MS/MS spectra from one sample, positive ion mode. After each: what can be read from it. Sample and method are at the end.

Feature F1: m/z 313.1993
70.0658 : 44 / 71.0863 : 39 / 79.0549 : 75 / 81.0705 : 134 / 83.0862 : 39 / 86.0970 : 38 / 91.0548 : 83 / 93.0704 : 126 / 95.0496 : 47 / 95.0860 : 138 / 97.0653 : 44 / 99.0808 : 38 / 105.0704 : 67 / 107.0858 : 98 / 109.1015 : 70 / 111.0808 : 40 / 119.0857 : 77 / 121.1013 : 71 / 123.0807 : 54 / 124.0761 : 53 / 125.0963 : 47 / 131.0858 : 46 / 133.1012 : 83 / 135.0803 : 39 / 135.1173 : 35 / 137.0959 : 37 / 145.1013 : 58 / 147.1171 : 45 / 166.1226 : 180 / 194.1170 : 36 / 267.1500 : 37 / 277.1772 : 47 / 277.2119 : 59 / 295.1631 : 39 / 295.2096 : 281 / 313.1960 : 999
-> Small ions: 166.1226 C10H16NO+, 147.1171 C11H15+, 145.1013 C11H13+, 137.0959 C9H13O+, 135.1173 C10H15+, 135.0803 C9H11O+, 133.1012 C10H13+, 131.0858 C10H11+, 125.0963 C8H13O+, 124.0761 C7H10NO+, 123.0807 C8H11O+, 121.1013 C9H13+, 119.0857 C9H11+, 111.0808 C7H11O+, 109.1015 C8H13+, 107.0858 C8H11+, 105.0704 C8H9+, 99.0808 C6H11O+, 97.0653 C6H9O+, 95.0860 C7H11+, 95.0496 C6H7O+, 93.0704 C7H9+, 91.0548 C7H7+, 86.0970 C5H12N+, 83.0862 C6H11+, 81.0705 C6H9+, 79.0549 C6H7+, 70.0658 C4H8N+. Formula: undetermined. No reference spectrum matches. RT = 9.7 min

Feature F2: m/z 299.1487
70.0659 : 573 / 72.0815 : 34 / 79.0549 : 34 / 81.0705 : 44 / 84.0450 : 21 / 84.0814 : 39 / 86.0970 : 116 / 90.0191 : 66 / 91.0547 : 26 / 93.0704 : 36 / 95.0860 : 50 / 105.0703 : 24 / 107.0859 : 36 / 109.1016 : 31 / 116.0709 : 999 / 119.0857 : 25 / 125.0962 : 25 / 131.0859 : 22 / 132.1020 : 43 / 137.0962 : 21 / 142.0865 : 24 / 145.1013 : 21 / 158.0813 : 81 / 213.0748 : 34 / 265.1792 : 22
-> Small ions: 116.0709 C5H10NO2+, 95.0860 C7H11+, 86.0970 C5H12N+. Formula: undetermined. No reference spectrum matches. RT = 9.7 min

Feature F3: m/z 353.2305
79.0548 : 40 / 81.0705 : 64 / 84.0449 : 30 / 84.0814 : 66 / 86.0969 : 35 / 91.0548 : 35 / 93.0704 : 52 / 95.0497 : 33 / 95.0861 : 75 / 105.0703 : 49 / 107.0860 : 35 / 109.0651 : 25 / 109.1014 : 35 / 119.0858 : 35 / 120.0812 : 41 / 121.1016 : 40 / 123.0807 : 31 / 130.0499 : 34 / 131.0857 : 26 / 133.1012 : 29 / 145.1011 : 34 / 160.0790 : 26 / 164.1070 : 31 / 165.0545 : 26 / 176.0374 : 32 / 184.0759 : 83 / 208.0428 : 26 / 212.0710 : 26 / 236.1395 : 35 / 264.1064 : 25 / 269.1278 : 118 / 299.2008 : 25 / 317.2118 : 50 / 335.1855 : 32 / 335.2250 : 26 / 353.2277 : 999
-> Small ions: 164.1070 C10H14NO+, 145.1011 C11H13+, 133.1012 C10H13+, 131.0857 C10H11+, 130.0499 C5H8NO3+, 123.0807 C8H11O+, 121.1016 C9H13+, 120.0812 C8H10N+, 119.0858 C9H11+, 109.1014 C8H13+, 109.0651 C7H9O+, 107.0860 C8H11+, 105.0703 C8H9+, 95.0861 C7H11+, 95.0497 C6H7O+, 93.0704 C7H9+, 91.0548 C7H7+, 86.0969 C5H12N+, 84.0814 C5H10N+, 84.0449 C4H6NO+, 81.0705 C6H9+, 79.0548 C6H7+. Formula: undetermined. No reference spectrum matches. RT = 9.7 min

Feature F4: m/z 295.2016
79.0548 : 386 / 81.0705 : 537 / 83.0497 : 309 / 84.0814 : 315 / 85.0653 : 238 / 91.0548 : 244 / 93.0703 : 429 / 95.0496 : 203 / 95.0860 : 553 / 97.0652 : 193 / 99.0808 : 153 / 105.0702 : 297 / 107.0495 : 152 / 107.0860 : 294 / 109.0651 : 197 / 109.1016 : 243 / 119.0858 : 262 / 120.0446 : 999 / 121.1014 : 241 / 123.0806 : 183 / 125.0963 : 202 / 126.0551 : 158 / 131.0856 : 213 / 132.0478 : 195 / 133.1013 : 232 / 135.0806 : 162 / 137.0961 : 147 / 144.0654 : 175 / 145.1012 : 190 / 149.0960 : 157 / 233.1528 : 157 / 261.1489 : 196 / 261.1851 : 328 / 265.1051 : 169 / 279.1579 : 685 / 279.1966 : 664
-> Small ions: 149.0960 C10H13O+, 145.1012 C11H13+, 144.0654 C6H10NO3+, 137.0961 C9H13O+, 135.0806 C9H11O+, 133.1013 C10H13+, 131.0856 C10H11+, 126.0551 C6H8NO2+, 125.0963 C8H13O+, 123.0806 C8H11O+, 121.1014 C9H13+, 119.0858 C9H11+, 109.1016 C8H13+, 109.0651 C7H9O+, 107.0860 C8H11+, 107.0495 C7H7O+, 105.0702 C8H9+, 99.0808 C6H11O+, 97.0652 C6H9O+, 95.0860 C7H11+, 95.0496 C6H7O+, 93.0703 C7H9+, 91.0548 C7H7+, 85.0653 C5H9O+, 84.0814 C5H10N+, 83.0497 C5H7O+, 81.0705 C6H9+, 79.0548 C6H7+. Formula: undetermined. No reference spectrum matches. RT = 9.7 min

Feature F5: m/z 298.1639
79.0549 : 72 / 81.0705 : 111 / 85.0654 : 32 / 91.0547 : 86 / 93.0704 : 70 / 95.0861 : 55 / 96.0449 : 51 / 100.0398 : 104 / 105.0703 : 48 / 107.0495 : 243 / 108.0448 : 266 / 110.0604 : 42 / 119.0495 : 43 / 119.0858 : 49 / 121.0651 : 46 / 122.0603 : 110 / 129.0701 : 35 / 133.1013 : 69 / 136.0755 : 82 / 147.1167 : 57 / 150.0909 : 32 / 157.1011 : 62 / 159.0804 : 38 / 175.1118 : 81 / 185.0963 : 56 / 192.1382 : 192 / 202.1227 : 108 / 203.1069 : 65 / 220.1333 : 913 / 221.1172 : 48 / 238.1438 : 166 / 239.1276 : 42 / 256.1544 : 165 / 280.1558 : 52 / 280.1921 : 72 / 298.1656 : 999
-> Ion formula probably C15H24NO5+. RT = 9.7 min.
Fragment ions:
- 298.1656 C15H24NO5+ precursor
- 280.1558 C15H22NO4+ (H2O lost)
- 256.1544 C13H22NO4+ (C2H2O lost)
- 239.1276 C13H19O4+ (C2H5NO lost)
- 238.1438 C13H20NO3+ (C2H4O2 lost)
- 221.1172 C13H17O3+ (C2H7NO2 lost)
- 220.1333 C13H18NO2+ (C2H6O3 lost)
- 203.1069 C13H15O2+ (C2H9NO3 lost)
- 202.1227 C13H16NO+ (C2H8O4 lost)
- 192.1382 C12H18NO+
- 185.0963 C13H13O+
- 175.1118 C12H15O+
- 159.0804 C11H11O+
- 157.1011 C12H13+
- 147.1167 C11H15+
- 136.0755 C8H10NO+
- 133.1013 C10H13+
- 122.0603 C7H8NO+
- 121.0651 C8H9O+
- 119.0858 C9H11+
- 119.0495 C8H7O+
- 110.0604 C6H8NO+
- 108.0448 C6H6NO+
- 107.0495 C7H7O+
- 105.0703 C8H9+
- 100.0398 C4H6NO2+
- 96.0449 C5H6NO+
- 95.0861 C7H11+
- 93.0704 C7H9+
- 91.0547 C7H7+
- 81.0705 C6H9+
- 79.0549 C6H7+

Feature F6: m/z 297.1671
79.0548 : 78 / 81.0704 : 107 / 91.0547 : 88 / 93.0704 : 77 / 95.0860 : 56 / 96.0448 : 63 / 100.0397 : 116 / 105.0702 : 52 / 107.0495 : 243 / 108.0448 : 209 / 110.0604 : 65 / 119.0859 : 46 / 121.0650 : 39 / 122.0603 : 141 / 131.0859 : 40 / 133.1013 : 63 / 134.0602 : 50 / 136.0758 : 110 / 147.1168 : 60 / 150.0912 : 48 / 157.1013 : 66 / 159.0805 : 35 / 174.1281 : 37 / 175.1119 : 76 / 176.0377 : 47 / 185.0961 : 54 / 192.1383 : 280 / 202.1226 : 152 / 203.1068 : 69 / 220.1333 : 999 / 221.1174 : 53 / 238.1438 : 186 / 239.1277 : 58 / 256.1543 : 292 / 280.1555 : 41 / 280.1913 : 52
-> Ion formula probably C14H26NaO5+. This ion alone may not settle the call. Much of the strong signal is not assigned to this ion. RT = 9.8 min

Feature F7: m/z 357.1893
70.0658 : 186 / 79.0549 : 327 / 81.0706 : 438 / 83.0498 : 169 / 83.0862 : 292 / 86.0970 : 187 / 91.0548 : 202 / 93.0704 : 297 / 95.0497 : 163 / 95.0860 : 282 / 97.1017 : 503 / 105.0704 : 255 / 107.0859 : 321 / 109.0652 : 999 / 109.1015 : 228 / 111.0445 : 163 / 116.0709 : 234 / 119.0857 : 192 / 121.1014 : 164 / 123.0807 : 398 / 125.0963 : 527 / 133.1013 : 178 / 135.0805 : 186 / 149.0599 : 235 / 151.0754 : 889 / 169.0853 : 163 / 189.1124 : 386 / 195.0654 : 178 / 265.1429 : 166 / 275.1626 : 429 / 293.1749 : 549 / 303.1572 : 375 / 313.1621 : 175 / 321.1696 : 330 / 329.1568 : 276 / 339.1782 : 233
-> Mass differences fit 2 H2O to 321.1696, 3 H2O to 303.1572, CH2O2 + H2O to 293.1749. Small ions: 135.0805 C9H11O+, 133.1013 C10H13+, 125.0963 C8H13O+, 123.0807 C8H11O+, 121.1014 C9H13+, 119.0857 C9H11+, 116.0709 C5H10NO2+, 111.0445 C6H7O2+, 109.1015 C8H13+, 109.0652 C7H9O+, 107.0859 C8H11+, 105.0704 C8H9+, 97.1017 C7H13+, 95.0860 C7H11+, 95.0497 C6H7O+, 93.0704 C7H9+, 91.0548 C7H7+, 86.0970 C5H12N+, 83.0862 C6H11+, 83.0498 C5H7O+, 81.0706 C6H9+, 79.0549 C6H7+, 70.0658 C4H8N+. Formula: undetermined. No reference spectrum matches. RT = 9.8 min

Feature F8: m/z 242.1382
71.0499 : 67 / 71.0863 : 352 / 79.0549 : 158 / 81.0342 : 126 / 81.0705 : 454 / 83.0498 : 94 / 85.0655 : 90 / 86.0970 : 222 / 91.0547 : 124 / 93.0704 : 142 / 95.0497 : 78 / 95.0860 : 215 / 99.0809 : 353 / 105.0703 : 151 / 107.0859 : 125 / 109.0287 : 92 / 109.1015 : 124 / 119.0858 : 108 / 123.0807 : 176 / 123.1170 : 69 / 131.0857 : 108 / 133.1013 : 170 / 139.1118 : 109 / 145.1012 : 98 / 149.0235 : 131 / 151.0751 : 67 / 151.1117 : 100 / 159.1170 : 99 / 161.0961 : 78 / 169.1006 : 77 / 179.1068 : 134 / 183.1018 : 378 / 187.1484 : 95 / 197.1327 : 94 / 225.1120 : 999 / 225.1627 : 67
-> Ion formula probably C12H20NO4+. RT = 9.9 min.
Fragment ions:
- 225.1120 C12H17O4+ (NH3 lost)
- 183.1018 C10H15O3+ (C2H5NO lost)
- 179.1068 C11H15O2+ (CH5NO2 lost)
- 161.0961 C11H13O+ (CH7NO3 lost)
- 151.1117 C10H15O+ (C2H5NO3 lost)
- 151.0751 C9H11O2+ (C3H9NO2 lost)
- 145.1012 C11H13+ (CH7NO4 lost)
- 139.1118 C9H15O+
- 133.1013 C10H13+
- 131.0857 C10H11+
- 123.1170 C9H15+
- 123.0807 C8H11O+
- 119.0858 C9H11+
- 109.1015 C8H13+
- 109.0287 C6H5O2+
- 107.0859 C8H11+
- 105.0703 C8H9+
- 99.0809 C6H11O+
- 95.0860 C7H11+
- 95.0497 C6H7O+
- 93.0704 C7H9+
- 91.0547 C7H7+
- 86.0970 C5H12N+
- 85.0655 C5H9O+
- 83.0498 C5H7O+
- 81.0705 C6H9+
- 81.0342 C5H5O+
- 79.0549 C6H7+
- 71.0863 C5H11+
- 71.0499 C4H7O+

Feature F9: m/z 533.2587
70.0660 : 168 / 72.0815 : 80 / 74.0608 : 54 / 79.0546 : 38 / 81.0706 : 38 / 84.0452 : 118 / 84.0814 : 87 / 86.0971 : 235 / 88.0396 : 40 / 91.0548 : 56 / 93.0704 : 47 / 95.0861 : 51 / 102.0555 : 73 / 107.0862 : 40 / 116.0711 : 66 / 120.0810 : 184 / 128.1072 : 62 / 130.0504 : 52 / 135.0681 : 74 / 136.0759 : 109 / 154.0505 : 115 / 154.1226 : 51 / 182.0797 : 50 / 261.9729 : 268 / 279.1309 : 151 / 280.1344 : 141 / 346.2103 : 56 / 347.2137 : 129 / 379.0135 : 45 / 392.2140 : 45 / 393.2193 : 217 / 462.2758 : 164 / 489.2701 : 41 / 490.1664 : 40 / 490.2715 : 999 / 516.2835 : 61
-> Small ions: 154.1226 C9H16NO+, 154.0505 C7H8NO3+, 136.0759 C8H10NO+, 130.0504 C5H8NO3+, 128.1072 C7H14NO+, 120.0810 C8H10N+, 116.0711 C5H10NO2+, 102.0555 C4H8NO2+, 95.0861 C7H11+, 91.0548 C7H7+, 86.0971 C5H12N+, 84.0814 C5H10N+, 72.0815 C4H10N+. Formula: undetermined. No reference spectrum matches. RT = 9.9 min

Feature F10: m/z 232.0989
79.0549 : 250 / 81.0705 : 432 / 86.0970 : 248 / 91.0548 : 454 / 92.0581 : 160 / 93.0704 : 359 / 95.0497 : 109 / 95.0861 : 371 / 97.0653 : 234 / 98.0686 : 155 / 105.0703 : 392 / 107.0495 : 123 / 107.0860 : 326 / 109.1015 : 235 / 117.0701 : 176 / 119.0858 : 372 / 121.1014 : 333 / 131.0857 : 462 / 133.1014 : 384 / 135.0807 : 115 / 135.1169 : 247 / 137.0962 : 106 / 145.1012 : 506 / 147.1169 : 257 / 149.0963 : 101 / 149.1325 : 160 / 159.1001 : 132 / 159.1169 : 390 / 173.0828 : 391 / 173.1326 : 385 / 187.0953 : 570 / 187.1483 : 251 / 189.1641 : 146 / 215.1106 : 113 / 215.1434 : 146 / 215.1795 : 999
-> Small ions: 149.0963 C10H13O+, 137.0962 C9H13O+, 135.1169 C10H15+, 135.0807 C9H11O+, 133.1014 C10H13+, 131.0857 C10H11+, 121.1014 C9H13+, 119.0858 C9H11+, 117.0701 C9H9+, 109.1015 C8H13+, 107.0860 C8H11+, 107.0495 C7H7O+, 105.0703 C8H9+, 97.0653 C6H9O+, 95.0861 C7H11+, 95.0497 C6H7O+, 93.0704 C7H9+, 91.0548 C7H7+, 86.0970 C5H12N+, 81.0705 C6H9+, 79.0549 C6H7+. Formula: undetermined. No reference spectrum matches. RT = 9.9 min

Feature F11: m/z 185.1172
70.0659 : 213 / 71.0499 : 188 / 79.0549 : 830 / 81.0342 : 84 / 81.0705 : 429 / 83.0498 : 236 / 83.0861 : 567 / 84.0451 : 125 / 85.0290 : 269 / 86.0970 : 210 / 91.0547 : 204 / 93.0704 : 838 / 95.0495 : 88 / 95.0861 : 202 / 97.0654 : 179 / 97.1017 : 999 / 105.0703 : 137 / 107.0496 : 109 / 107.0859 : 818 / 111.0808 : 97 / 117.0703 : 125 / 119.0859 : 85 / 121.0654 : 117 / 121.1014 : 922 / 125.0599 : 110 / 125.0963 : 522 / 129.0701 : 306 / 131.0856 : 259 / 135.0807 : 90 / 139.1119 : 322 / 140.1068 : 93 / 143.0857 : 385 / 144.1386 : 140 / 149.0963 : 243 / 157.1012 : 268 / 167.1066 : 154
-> Mass differences fit CH2O2 to 139.1119, 3 H2O to 131.0856, C2H4O2 to 125.0963, CH2O2 + H2O to 121.1014. Small ions: 139.1119 C9H15O+, 125.0963 C8H13O+, 125.0599 C7H9O2+, 121.1014 C9H13+, 119.0859 C9H11+, 111.0808 C7H11O+, 107.0859 C8H11+, 97.1017 C7H13+, 97.0654 C6H9O+, 95.0861 C7H11+, 95.0495 C6H7O+, 93.0704 C7H9+, 85.0290 C4H5O2+, 83.0861 C6H11+, 83.0498 C5H7O+, 81.0705 C6H9+, 81.0342 C5H5O+, 79.0549 C6H7+. Formula: undetermined. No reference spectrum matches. RT = 9.9 min

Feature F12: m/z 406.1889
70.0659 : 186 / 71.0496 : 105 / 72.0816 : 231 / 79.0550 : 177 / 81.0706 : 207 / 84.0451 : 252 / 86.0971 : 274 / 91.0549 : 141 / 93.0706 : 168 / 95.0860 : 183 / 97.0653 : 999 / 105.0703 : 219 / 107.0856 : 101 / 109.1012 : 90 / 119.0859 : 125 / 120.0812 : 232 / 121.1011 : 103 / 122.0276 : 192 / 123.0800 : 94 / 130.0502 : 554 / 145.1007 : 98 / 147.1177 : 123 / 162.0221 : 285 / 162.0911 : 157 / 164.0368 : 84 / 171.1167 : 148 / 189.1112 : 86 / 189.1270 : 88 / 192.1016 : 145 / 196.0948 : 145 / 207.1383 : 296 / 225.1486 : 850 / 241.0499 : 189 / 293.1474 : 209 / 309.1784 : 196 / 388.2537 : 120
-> Tentative formulas, best first: C18H32NO7S+ (79% of fragment height); C20H29N3O4P+ (74% of fragment height). Assuming C18H32NO7S+: peaks explained: 225.1486 C13H21O3+, 207.1383 C13H19O2+, 192.1016 C11H14NO2+, 189.1270 C13H17O+, 171.1167 C13H15+, 162.0911 C10H12NO+, 162.0221 C5H8NO3S+, 147.1177 C11H15+, 145.1007 C11H13+, 123.0800 C8H11O+, 121.1011 C9H13+, 119.0859 C9H11+, 109.1012 C8H13+, 107.0856 C8H11+, 105.0703 C8H9+, 97.0653 C6H9O+, 95.0860 C7H11+, 93.0706 C7H9+, 91.0549 C7H7+, 81.0706 C6H9+, 79.0550 C6H7+, 71.0496 C4H7O+. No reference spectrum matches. RT = 10.0 min

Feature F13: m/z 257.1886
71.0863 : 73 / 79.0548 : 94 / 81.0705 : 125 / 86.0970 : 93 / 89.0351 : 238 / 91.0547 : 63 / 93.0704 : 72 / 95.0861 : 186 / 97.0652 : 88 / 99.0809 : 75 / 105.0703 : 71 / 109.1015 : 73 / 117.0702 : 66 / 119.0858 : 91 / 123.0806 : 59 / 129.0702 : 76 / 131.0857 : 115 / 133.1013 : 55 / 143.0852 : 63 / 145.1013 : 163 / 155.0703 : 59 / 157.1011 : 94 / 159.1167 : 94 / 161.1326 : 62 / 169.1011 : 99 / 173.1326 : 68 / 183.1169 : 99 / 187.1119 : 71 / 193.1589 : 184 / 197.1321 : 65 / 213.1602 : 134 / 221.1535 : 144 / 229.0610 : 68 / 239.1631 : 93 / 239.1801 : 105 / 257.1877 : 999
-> Small ions: 173.1326 C13H17+, 169.1011 C13H13+, 161.1326 C12H17+, 159.1167 C12H15+, 157.1011 C12H13+, 145.1013 C11H13+, 133.1013 C10H13+, 131.0857 C10H11+, 129.0702 C10H9+, 123.0806 C8H11O+, 119.0858 C9H11+, 117.0702 C9H9+, 109.1015 C8H13+, 105.0703 C8H9+, 99.0809 C6H11O+, 97.0652 C6H9O+, 95.0861 C7H11+, 93.0704 C7H9+, 91.0547 C7H7+, 81.0705 C6H9+, 79.0548 C6H7+. Formula: undetermined. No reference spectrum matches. RT = 10.0 min

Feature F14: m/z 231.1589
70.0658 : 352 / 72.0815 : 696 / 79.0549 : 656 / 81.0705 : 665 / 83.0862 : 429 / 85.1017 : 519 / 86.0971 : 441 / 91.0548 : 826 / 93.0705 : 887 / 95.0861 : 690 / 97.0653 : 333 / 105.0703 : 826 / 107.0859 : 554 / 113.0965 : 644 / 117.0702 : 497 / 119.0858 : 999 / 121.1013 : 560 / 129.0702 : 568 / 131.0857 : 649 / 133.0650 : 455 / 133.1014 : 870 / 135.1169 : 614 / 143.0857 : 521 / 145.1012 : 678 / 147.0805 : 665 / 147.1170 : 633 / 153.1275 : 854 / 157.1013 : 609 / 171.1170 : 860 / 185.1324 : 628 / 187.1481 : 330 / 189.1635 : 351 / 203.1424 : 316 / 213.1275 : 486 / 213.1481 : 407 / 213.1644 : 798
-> Mass differences fit H2O to 213.1481, C6H10O4 to 85.1017. Small ions: 153.1275 C10H17O+, 113.0965 C7H13O+, 97.0653 C6H9O+, 95.0861 C7H11+, 86.0971 C5H12N+, 85.1017 C6H13+, 83.0862 C6H11+, 81.0705 C6H9+, 72.0815 C4H10N+, 70.0658 C4H8N+. Formula: undetermined. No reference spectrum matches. RT = 10.0 min

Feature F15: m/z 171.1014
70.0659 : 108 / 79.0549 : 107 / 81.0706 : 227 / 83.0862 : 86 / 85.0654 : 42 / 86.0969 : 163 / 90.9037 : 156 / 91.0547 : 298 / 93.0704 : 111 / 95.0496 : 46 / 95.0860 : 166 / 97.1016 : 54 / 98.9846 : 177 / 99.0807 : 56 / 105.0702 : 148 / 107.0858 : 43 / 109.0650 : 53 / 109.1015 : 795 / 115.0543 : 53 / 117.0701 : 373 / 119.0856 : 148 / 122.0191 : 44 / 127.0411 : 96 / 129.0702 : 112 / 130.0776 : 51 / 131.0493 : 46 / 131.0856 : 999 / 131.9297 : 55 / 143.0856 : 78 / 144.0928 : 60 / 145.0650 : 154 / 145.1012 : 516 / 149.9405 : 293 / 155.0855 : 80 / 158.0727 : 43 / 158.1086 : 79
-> Mass differences fit 3 H2O to 117.0701. Small ions: 119.0856 C9H11+, 109.1015 C8H13+, 109.0650 C7H9O+, 105.0702 C8H9+, 99.0807 C6H11O+, 97.1016 C7H13+, 95.0860 C7H11+, 93.0704 C7H9+, 83.0862 C6H11+, 81.0706 C6H9+, 79.0549 C6H7+. Formula: undetermined. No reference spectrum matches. RT = 10.0 min

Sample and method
Source: Streptomyces pratensis
Instrument: Q Exactive
Genotype: wild type
Medium: SY
Extract: PBS
Data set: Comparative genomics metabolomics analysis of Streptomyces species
